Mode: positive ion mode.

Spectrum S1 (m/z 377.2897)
55.0550 | 19 C4H7+; 67.0550 | 27 C5H7+; 69.0707 | 38 C5H9+; 79.0550 | 30 C6H7+; 81.0705 | 100 C6H9+; 83.0496 | 14 C5H7O+; 83.0860 | 20 C6H11+; 85.0289 | 17 C4H5O2+; 85.0654 | 28 C5H9O+; 91.0548 | 16 C7H7+; 93.0704 | 39 C7H9+; 95.0860 | 71 C7H11+; 97.0651 | 11 C6H9O+; 97.1016 | 20 C7H13+; 100.1126 | 30; 105.0702 | 27 C8H9+; 107.0860 | 56 C8H11+; 109.1015 | 38 C8H13+; 111.0809 | 65 C7H11O+; 121.1013 | 40 C9H13+; 123.1170 | 79 C9H15+; 125.0962 | 15 C8H13O+; 133.1014 | 15 C10H13+; 135.1168 | 20 C10H15+; 139.1115 | 22 C9H15O+; 145.1009 | 11 C11H13+; 147.1167 | 14 C11H15+; 149.1324 | 52 C11H17+; 153.0181 | 19; 157.1227 | 12 C9H17O2+; 163.1481 | 13 C12H19+; 167.0706 | 11 C9H11O3+; 210.1492 | 15; 295.2636 | 11 C19H35O2+; 305.2478 | 41 C20H33O2+; 323.2573 | 53 C20H35O3+
What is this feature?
C20H41O6+; most likely C20H40O6 as [M+H]+. No structure assigned. (p = 0.89). CE 27.5.

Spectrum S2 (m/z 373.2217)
55.0550 | 7 C4H7+; 67.0549 | 12 C5H7+; 69.0705 | 10 C5H9+; 71.0497 | 7 C4H7O+; 71.0535 | 11; 81.0704 | 13 C6H9+; 83.0497 | 9 C5H7O+; 83.0861 | 5 C6H11+; 85.0288 | 6 C4H5O2+; 93.0705 | 8 C7H9+; 95.0860 | 23 C7H11+; 105.0705 | 5 C8H9+; 107.0859 | 14 C8H11+; 109.0647 | 5 C7H9O+; 109.1014 | 86 C8H13+; 119.0858 | 27 C9H11+; 121.1011 | 10 C9H13+; 123.0808 | 10 C8H11O+; 123.1169 | 8 C9H15+; 133.1013 | 20 C10H13+; 135.1168 | 95 C10H15+; 137.0961 | 11 C9H13O+; 149.1314 | 4; 151.1121 | 9 C10H15O+; 151.1479 | 9 C11H19+; 175.1482 | 41 C13H19+; 193.1588 | 71 C13H21O+; 211.1693 | 100 C13H23O2+; 212.1738 | 8; 241.8330 | 4; 341.2153 | 4
What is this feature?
C19H33O7+; most likely C19H32O7 as [M+H]+. No structure assigned. Likely class: Fatty Acyls. (p = 0.97). CE 27.5.
Structure candidates for C19H32O7 [M+H]+, most likely first: CC1=CC(=O)CC(C)(C)C1CCC(C)OC1OC(CO)C(O)C(O)C1O, p=0.12; not listed, p=0.88

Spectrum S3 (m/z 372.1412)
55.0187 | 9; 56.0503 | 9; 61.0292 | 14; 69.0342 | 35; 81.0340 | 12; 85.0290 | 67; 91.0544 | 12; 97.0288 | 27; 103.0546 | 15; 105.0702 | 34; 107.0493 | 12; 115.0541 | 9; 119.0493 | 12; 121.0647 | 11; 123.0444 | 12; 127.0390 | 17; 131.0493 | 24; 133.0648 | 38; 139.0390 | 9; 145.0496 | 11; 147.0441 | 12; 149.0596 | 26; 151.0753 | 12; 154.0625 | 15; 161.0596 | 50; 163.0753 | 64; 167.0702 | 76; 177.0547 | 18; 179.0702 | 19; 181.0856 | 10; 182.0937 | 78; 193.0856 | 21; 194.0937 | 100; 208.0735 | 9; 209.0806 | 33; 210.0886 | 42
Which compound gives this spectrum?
Mass differences fit C6H10O5 to 210.0886. Fragments with one fitting formula: 145.0496 C6H9O4+, 139.0390 C7H7O3+, 127.0390 C6H7O3+, 123.0444 C7H7O2+, 121.0647 C8H9O+, 115.0541 C9H7+, 107.0493 C7H7O+, 105.0702 C8H9+, 103.0546 C8H7+, 97.0288 C5H5O2+, 91.0544 C7H7+, 85.0290 C4H5O2+, 81.0340 C5H5O+. Candidate ion formulas, none certain: C18H23NNaO6+ 0.10. CE 27.5.

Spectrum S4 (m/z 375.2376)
55.0551 | 6 C4H7+; 67.0550 | 4; 69.0343 | 3; 69.0706 | 13 C5H9+; 71.0499 | 4; 79.0548 | 4; 81.0705 | 12 C6H9+; 83.0862 | 7 C6H11+; 85.0289 | 6 C4H5O2+; 85.0655 | 4; 91.0548 | 4; 93.0706 | 10 C7H9+; 95.0859 | 22 C7H11+; 97.1016 | 6 C7H13+; 99.0809 | 11 C6H11O+; 105.0701 | 4; 107.0859 | 24 C8H11+; 109.1017 | 7 C8H13+; 111.0807 | 6 C7H11O+; 121.1014 | 43 C9H13+; 125.0963 | 5 C8H13O+; 135.1170 | 10 C10H15+; 137.0599 | 3; 137.1329 | 5 C10H17+; 147.0440 | 4; 149.1329 | 5 C11H17+; 153.0182 | 4 C7H5O4+; 167.0701 | 4 C9H11O3+; 177.0912 | 3; 177.1638 | 100 C13H21+; 195.1381 | 4; 195.1744 | 23 C13H23O+; 213.0669 | 3; 213.1488 | 5 C12H21O3+; 213.1849 | 36 C13H25O2+; 224.0705 | 21
Annotation?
Tentatively Tsangane L 3-glucoside, CC1=C(CCC(C)O)C(C)(C)CC(OC2OC(CO)C(O)C(O)C2O)C1 or a related isomer (C19H34O7, [M+H]+). Likely class: Prenol lipids. (p = 0.62). CE 27.5.
Structure candidates for C19H34O7 [M+H]+, most likely first: Tsangane L 3-glucoside, CC1=C(CCC(C)O)C(C)(C)CC(OC2OC(CO)C(O)C(O)C2O)C1, p=0.32; CC1=C(CCC(C)OC2OC(CO)C(O)C(O)C2O)C(C)(C)CC(O)C1, p=0.12; not listed, p=0.56

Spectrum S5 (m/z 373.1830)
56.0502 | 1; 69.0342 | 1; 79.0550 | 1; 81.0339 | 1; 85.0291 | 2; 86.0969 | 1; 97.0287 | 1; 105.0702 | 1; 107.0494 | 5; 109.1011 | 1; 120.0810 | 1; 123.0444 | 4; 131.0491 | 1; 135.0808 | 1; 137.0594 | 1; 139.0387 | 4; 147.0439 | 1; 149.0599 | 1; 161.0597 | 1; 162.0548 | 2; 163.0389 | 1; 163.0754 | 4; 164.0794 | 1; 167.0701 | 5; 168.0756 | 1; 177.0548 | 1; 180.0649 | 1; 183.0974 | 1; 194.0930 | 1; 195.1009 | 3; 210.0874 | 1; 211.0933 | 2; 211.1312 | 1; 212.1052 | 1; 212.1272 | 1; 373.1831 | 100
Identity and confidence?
Mass differences fit C6H10O5 to 211.1312. Fragments with one fitting formula: 139.0387 C7H7O3+, 135.0808 C9H11O+, 123.0444 C7H7O2+, 120.0810 C8H10N+, 109.1011 C8H13+, 107.0494 C7H7O+, 105.0702 C8H9+, 97.0287 C5H5O2+, 86.0969 C5H12N+, 81.0339 C5H5O+. Often a marker: 120.0810 (phenylalanine immonium), 86.0969 (leucine or isoleucine immonium); isomers are possible. CE 27.5.

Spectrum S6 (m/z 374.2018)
69.0342 | 3; 70.0657 | 2; 85.0290 | 8 C4H5O2+; 89.0603 | 41 C4H9O2+; 97.0288 | 4; 107.0705 | 5 C4H11O3+; 111.0443 | 2; 127.0389 | 2; 133.0860 | 16 C6H13O3+; 139.0387 | 3; 147.0436 | 2; 151.0967 | 3; 153.0179 | 2; 169.0492 | 3; 177.1118 | 2; 180.0652 | 3; 182.0449 | 2; 194.0813 | 2; 195.1226 | 100 C8H19O5+; 212.0916 | 13
Annotation?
Tentatively OCCOCCOCCOCCOC1OC(CO)C(O)C(O)C1O or a related isomer (C14H28O10, [M+NH4]+). (p = 0.66). CE 27.5.
Structure candidates for C14H28O10 [M+NH4]+, most likely first: OCCOCCOCCOCCOC1OC(CO)C(O)C(O)C1O, p=0.66; not listed, p=0.34

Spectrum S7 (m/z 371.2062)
69.9621 | 18; 79.0548 | 24 C6H7+; 81.0706 | 32 C6H9+; 85.0290 | 25 C4H5O2+; 91.0543 | 21 C7H7+; 93.0703 | 21 C7H9+; 95.0496 | 16 C6H7O+; 95.0859 | 21 C7H11+; 105.0703 | 48 C8H9+; 107.0496 | 18 C7H7O+; 107.0860 | 20 C8H11+; 119.0495 | 15 C8H7O+; 119.0858 | 31 C9H11+; 121.1015 | 25 C9H13+; 123.0442 | 54 C7H7O2+; 131.0853 | 22 C10H11+; 133.1012 | 26 C10H13+; 137.0596 | 29 C8H9O2+; 145.1014 | 15 C11H13+; 147.0442 | 37 C9H7O2+; 147.1169 | 60 C11H15+; 151.0389 | 100 C8H7O3+; 165.0548 | 22 C9H9O3+; 167.0702 | 64 C9H11O3+; 173.1325 | 27 C13H17+; 175.1481 | 21 C13H19+; 177.0549 | 15 C10H9O3+; 187.0756 | 18 C12H11O2+; 191.1431 | 30 C13H19O+; 217.0859 | 21; 219.1012 | 65; 285.0758 | 14; 321.1127 | 14; 339.1221 | 41; 353.1400 | 16; 371.2025 | 15 C19H31O7+ precursor
What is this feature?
Ion formula probably C19H31O7+. (p = 0.53). CE 27.5.

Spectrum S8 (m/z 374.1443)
61.0291 | 2; 69.0342 | 5 C4H5O+; 85.0290 | 17 C4H5O2+; 89.0389 | 4; 97.0288 | 5 C5H5O2+; 117.0337 | 12 C8H5O+; 127.0391 | 3; 135.0439 | 2; 145.0284 | 41 C9H5O2+; 147.0437 | 2; 149.0598 | 7 C9H9O2+; 163.0386 | 3; 177.0546 | 100 C10H9O3+; 178.0580 | 3; 180.0870 | 2; 194.0808 | 2; 195.0652 | 59 C10H11O4+
Identity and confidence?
Tentatively COc1cc(C=CC(=O)O)ccc1OC1OC(CO)C(O)C(O)C1O or a related isomer (C16H20O9, [M+NH4]+). Likely class: Organooxygen compounds. (p = 0.61). CE 27.5.
Structure candidates for C16H20O9 [M+NH4]+, most likely first: COc1cc(C=CC(=O)O)ccc1OC1OC(CO)C(O)C(O)C1O, p=0.61; Feruloyl Hexoside, COc1cc(C=CC(=O)OC2OC(CO)C(O)C(O)C2O)ccc1O, p=0.12; not listed, p=0.27

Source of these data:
Study organism: Vernicia fordii
MS platform: Q Exactive
Dataset: Reference metabolome of Vernicia fordii, several tissues, redundant spectra removed
